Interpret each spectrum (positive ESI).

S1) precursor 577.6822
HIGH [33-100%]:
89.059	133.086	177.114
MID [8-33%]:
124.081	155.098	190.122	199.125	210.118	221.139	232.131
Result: Fragments with one fitting formula: 133.086 C6H13O3+, 89.059 C4H9O2+. Possible markers: 133.086 (polyethylene glycol unit), 89.059 (polyethylene glycol unit). RT 237 s.

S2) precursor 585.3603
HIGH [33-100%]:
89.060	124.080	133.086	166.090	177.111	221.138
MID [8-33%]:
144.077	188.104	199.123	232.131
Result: Fragments with one fitting formula: 89.060 C4H9O2+. Possible markers: 89.060 (polyethylene glycol unit). RT 237 s.

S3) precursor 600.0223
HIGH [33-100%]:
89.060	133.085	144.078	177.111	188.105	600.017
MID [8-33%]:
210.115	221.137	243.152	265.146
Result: Fragments with one fitting formula: 89.060 C4H9O2+. Possible markers: 89.060 (polyethylene glycol unit). RT 238 s.

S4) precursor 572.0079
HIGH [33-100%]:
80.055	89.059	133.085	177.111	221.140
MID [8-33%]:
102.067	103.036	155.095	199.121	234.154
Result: Fragments with one fitting formula: 89.059 C4H9O2+. Possible markers: 89.059 (polyethylene glycol unit). RT 238 s.

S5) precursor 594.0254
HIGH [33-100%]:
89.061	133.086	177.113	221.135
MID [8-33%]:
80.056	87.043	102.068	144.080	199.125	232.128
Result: Fragments with one fitting formula: 133.086 C6H13O3+, 89.061 C4H9O2+, 87.043 C4H7O2+. Possible markers: 133.086 (polyethylene glycol unit), 89.061 (polyethylene glycol unit). RT 238 s.

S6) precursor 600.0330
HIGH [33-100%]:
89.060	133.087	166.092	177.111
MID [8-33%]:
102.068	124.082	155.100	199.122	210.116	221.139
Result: Fragments with one fitting formula: 89.060 C4H9O2+. Possible markers: 89.060 (polyethylene glycol unit). RT 238 s.

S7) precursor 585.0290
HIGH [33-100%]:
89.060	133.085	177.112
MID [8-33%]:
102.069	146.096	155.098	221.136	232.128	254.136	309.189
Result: Fragments with one fitting formula: 146.096 C10H12N+, 89.060 C4H9O2+. Possible markers: 89.060 (polyethylene glycol unit). RT 238 s.

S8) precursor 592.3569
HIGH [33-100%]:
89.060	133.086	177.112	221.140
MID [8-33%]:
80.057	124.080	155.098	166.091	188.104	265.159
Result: Fragments with one fitting formula: 89.060 C4H9O2+. Possible markers: 89.060 (polyethylene glycol unit). RT 238 s.

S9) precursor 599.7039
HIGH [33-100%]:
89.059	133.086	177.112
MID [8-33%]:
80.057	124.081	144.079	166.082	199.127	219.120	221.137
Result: Fragments with one fitting formula: 133.086 C6H13O3+, 89.059 C4H9O2+. Possible markers: 133.086 (polyethylene glycol unit), 89.059 (polyethylene glycol unit). RT 239 s.

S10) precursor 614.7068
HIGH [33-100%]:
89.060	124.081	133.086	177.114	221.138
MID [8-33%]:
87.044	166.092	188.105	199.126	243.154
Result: Fragments with one fitting formula: 133.086 C6H13O3+, 89.060 C4H9O2+, 87.044 C4H7O2+. Possible markers: 133.086 (polyethylene glycol unit), 89.060 (polyethylene glycol unit). RT 239 s.

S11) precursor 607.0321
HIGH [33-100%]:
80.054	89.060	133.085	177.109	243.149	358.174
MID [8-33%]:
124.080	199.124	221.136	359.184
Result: Fragments with one fitting formula: 89.060 C4H9O2+. Possible markers: 89.060 (polyethylene glycol unit). RT 239 s.

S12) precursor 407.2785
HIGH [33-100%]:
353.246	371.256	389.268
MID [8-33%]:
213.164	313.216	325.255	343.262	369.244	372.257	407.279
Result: Likely formula C24H38O5 ([M+H]+, ion C24H39O5+). RT 240 s.
Peaks: 213.164 C16H21+ (loss of C8H18O5); 313.216 C21H29O2+ (loss of C3H10O3); 343.262 C23H35O2+ (loss of CH2O2 + H2O); 353.246 C24H33O2+ (loss of 3 H2O); 371.256 C24H35O3+ (loss of 2 H2O); 389.268 C24H37O4+ (loss of H2O); 407.279 C24H39O5+ (precursor)

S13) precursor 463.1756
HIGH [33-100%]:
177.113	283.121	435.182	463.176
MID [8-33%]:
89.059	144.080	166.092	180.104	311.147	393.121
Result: Likely formula C20H26N6O5S ([M+H]+, ion C20H27N6O5S+). RT 240 s.
Peaks: 144.080 C10H10N+; 283.121 C12H19N4O2S+ (loss of C8H8N2O3); 393.121 C17H21N4O5S+ (loss of C3H6N2); 435.182 C19H27N6O4S+ (loss of CO); 463.176 C20H27N6O5S+ (precursor)
Ranked candidates for C20H26N6O5S [M+H]+: CCCc1nc(C)c2c(=O)[nH]c(-c3cc(S(=O)(=O)NCCNC=O)ccc3OCC)nn12 (in silico) (0.13); not listed (0.87)

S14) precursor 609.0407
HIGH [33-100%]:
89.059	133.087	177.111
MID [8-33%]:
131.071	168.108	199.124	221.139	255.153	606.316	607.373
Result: Fragments with one fitting formula: 131.071 C6H11O3+, 89.059 C4H9O2+. Possible markers: 89.059 (polyethylene glycol unit). RT 241 s.

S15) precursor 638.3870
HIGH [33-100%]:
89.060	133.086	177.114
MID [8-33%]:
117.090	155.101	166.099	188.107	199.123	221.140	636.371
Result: Fragments with one fitting formula: 89.060 C4H9O2+. Possible markers: 89.060 (polyethylene glycol unit). RT 242 s.

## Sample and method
Source: Homo sapiens
Mass spectrometer: maXis impact HD
Preparation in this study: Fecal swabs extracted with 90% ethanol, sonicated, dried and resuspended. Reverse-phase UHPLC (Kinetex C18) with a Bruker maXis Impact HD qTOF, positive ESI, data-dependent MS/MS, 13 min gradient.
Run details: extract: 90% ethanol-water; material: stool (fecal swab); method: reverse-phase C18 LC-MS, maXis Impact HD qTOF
Study: American Gut Phase 1 - Metabolomics
Accession: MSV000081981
